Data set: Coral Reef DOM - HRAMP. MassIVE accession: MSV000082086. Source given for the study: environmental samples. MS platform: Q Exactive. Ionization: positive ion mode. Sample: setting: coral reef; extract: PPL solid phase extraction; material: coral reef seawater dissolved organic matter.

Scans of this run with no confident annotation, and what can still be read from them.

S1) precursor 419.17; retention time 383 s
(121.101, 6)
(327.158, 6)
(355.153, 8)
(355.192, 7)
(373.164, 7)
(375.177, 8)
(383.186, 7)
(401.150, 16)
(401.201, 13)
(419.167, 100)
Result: Low-mass fragments fit 121.101 C9H13+.

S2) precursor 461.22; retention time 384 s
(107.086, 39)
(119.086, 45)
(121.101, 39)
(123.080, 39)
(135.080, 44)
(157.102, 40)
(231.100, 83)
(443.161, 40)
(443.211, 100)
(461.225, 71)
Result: Low-mass fragments fit 157.102 C12H13+, 121.101 C9H13+, 119.086 C9H11+, 107.086 C8H11+.

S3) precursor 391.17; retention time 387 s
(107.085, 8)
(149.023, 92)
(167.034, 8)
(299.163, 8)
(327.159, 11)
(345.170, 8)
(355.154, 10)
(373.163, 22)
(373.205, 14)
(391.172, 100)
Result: Likely calcium adduct ion: CaC16H33NO5S+. Estimated probability 0.53.

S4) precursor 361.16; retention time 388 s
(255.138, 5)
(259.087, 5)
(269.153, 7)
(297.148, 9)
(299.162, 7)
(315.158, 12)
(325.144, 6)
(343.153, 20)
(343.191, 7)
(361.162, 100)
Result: Likely calcium adduct ion: CaC15H31NO4S+. Estimated probability 0.56.

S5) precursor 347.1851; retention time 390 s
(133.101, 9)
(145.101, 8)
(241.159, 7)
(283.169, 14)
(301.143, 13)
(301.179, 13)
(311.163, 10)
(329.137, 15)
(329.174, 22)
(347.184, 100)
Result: Low-mass fragments fit 145.101 C11H13+, 133.101 C10H13+.

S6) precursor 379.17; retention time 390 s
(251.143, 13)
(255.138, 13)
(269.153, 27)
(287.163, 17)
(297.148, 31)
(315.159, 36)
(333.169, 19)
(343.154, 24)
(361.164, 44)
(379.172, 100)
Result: No annotation.

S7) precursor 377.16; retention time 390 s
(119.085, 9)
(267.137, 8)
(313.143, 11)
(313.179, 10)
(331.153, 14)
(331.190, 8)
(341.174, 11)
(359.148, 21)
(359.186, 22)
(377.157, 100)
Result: Low-mass fragments fit 119.085 C9H11+.

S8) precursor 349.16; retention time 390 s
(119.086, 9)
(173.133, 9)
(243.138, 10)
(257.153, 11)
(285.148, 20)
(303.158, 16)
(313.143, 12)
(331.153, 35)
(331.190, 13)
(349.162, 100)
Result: Likely calcium adduct ion: CaC14H31NO4S+. Estimated probability 0.56.

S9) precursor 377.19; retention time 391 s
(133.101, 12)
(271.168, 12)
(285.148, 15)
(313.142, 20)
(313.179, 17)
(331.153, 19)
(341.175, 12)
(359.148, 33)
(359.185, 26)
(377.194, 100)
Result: Reads as metal adduct ion. Estimated probability 0.50.

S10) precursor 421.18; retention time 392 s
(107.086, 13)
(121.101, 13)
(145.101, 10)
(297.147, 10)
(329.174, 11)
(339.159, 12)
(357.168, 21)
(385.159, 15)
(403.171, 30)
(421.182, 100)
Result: Low-mass fragments fit 145.101 C11H13+, 121.101 C9H13+, 107.086 C8H11+.

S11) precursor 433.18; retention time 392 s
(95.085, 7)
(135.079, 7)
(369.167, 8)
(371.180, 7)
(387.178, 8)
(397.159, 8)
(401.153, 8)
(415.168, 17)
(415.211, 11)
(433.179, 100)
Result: Low-mass fragments fit 95.085 C7H11+.

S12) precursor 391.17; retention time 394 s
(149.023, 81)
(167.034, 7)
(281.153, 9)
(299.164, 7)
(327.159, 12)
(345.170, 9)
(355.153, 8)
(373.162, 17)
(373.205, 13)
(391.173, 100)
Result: Likely calcium adduct ion: CaC16H33NO5S+. Estimated probability 0.53.

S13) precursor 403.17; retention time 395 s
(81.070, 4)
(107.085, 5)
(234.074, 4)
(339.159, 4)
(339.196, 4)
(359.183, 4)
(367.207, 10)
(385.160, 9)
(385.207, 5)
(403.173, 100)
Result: Low-mass fragments fit 107.085 C8H11+, 81.070 C6H9+.

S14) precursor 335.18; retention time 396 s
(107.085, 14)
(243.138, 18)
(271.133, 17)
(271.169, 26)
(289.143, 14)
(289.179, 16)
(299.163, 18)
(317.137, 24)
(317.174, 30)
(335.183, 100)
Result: Likely calcium adduct ion: CaC14H33NO3S+. Estimated probability 0.58.

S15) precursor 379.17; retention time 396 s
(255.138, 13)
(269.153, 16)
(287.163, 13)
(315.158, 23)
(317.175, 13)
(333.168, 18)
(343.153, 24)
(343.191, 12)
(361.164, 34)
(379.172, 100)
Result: Likely calcium adduct ion: CaC15H33NO5S+. Estimated probability 0.60.

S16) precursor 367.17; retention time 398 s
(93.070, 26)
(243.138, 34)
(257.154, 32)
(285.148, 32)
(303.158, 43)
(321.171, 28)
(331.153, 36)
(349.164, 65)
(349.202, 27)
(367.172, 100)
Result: Low-mass fragments fit 93.070 C7H9+.

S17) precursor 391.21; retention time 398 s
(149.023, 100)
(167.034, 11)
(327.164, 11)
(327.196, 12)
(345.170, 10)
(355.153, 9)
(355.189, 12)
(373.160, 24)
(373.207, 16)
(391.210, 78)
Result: Not annotated.

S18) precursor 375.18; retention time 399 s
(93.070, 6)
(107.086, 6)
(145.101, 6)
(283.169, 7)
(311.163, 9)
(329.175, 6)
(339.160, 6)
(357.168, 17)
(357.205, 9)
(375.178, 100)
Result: Low-mass fragments fit 145.101 C11H13+, 107.086 C8H11+, 93.070 C7H9+.

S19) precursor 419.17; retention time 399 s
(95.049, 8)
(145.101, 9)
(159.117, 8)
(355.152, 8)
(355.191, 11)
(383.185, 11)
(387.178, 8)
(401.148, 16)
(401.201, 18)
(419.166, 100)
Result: Low-mass fragments fit 159.117 C12H15+, 145.101 C11H13+.

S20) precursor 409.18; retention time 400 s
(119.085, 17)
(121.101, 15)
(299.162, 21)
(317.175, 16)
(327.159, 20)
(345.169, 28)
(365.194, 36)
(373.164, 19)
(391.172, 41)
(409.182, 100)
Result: Low-mass fragments fit 121.101 C9H13+, 119.085 C9H11+.

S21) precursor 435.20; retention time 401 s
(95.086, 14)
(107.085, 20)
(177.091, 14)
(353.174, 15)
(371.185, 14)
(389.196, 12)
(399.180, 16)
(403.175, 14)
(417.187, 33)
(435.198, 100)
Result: Low-mass fragments fit 107.085 C8H11+, 95.086 C7H11+.

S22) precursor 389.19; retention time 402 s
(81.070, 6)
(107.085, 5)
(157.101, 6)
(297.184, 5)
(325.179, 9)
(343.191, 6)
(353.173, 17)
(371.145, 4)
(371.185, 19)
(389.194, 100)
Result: Low-mass fragments fit 157.101 C12H13+, 107.085 C8H11+, 81.070 C6H9+.

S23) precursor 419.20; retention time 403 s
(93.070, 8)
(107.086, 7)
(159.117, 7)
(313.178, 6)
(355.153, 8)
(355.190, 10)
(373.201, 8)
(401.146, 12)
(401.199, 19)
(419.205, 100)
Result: Low-mass fragments fit 159.117 C12H15+, 107.086 C8H11+, 93.070 C7H9+.

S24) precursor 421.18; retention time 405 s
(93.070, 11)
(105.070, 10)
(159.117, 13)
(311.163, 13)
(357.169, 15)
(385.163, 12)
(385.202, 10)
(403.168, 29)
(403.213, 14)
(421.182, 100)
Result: Low-mass fragments fit 159.117 C12H15+, 105.070 C8H9+, 93.070 C7H9+.

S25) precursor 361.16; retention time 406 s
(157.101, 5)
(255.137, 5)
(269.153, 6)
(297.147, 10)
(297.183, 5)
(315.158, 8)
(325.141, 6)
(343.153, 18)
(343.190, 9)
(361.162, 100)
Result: Low-mass fragments fit 157.101 C12H13+.

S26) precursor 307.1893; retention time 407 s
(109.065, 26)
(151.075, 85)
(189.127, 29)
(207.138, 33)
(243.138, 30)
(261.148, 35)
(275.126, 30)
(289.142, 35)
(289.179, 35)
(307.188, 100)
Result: Low-mass fragments fit 109.065 C7H9O+.

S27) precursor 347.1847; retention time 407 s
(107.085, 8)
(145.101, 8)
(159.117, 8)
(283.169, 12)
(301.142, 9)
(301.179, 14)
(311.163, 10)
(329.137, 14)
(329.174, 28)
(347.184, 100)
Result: Low-mass fragments fit 159.117 C12H15+, 145.101 C11H13+, 107.085 C8H11+.

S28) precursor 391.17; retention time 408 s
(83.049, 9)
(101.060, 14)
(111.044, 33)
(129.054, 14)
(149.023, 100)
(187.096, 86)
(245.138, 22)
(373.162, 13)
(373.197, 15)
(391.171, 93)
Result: Low-mass fragments fit 83.049 C5H7O+.

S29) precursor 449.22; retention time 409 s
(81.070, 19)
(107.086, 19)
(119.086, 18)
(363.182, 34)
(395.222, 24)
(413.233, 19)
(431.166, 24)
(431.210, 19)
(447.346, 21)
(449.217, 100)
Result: Low-mass fragments fit 119.086 C9H11+, 107.086 C8H11+, 81.070 C6H9+.

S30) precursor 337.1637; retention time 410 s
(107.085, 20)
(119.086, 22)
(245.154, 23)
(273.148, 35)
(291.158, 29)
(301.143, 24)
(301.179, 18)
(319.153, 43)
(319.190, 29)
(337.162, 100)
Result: Low-mass fragments fit 119.086 C9H11+, 107.085 C8H11+.
